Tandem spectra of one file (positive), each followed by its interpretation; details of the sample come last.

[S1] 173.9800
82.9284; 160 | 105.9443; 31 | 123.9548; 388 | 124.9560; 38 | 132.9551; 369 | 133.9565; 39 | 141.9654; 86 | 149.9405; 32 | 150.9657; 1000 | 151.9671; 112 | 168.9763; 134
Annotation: Likely inorganic or metal-containing ion. Retention 359 s.

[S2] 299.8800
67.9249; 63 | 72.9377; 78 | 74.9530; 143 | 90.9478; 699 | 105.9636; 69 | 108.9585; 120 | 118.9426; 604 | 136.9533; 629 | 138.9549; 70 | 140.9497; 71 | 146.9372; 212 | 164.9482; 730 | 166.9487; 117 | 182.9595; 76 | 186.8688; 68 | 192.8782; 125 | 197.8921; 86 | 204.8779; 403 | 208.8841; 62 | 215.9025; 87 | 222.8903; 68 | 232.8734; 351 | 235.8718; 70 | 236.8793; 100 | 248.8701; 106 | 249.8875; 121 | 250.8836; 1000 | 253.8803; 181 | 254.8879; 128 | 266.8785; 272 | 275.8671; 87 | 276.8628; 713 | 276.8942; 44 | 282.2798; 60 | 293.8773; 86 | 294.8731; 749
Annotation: Likely inorganic or metal-containing ion. Retention 359 s.

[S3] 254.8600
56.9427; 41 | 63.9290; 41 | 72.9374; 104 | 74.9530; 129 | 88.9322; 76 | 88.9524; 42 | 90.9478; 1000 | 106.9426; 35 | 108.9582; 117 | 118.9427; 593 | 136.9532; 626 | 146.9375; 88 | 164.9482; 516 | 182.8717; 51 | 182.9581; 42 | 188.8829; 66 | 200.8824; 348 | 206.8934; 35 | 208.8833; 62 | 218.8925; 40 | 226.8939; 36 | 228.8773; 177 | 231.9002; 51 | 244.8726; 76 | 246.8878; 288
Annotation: Likely inorganic or metal-containing ion. Retention 359 s.

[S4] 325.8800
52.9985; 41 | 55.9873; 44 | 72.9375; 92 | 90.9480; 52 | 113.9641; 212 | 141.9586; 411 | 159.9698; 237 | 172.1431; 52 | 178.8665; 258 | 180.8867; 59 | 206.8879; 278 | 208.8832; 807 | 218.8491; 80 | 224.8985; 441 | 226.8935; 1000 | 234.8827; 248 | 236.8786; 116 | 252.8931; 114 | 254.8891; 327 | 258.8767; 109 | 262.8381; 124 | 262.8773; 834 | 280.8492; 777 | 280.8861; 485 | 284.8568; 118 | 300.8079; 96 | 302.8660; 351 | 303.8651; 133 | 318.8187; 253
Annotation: Likely inorganic or metal-containing ion. Retention 360 s.

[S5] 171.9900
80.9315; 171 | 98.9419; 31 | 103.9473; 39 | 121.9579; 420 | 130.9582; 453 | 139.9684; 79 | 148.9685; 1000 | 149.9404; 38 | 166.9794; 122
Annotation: Likely inorganic or metal-containing ion. Retention 360 s.

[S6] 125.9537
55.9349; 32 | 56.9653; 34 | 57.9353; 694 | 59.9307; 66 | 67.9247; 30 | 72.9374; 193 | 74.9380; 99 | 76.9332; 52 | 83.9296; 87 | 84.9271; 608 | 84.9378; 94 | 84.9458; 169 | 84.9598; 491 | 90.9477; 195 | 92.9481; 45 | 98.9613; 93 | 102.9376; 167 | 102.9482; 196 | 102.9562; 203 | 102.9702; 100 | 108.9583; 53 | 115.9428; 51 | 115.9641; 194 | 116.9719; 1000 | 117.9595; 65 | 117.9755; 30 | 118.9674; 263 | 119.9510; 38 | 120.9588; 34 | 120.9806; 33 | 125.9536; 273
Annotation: Likely inorganic or metal-containing ion. Retention 360 s.

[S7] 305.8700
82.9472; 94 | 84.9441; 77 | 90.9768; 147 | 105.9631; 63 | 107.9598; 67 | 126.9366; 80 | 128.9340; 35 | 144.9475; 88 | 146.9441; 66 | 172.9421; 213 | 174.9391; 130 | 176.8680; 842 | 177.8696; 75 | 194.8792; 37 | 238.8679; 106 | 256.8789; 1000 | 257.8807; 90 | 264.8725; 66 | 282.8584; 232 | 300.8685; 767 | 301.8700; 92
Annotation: Likely inorganic or metal-containing ion. Retention 361 s.

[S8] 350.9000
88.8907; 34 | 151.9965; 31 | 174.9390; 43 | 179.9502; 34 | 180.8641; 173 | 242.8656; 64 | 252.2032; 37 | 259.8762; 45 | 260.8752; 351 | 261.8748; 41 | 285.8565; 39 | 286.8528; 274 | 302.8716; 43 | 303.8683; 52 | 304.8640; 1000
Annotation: Likely inorganic or metal-containing ion. Retention 361 s.

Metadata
Instrument: Q Exactive
Study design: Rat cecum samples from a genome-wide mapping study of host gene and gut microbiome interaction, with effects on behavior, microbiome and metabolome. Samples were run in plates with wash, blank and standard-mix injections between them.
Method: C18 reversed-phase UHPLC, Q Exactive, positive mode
Run type: blank
Title: SEED - Rat Cecum
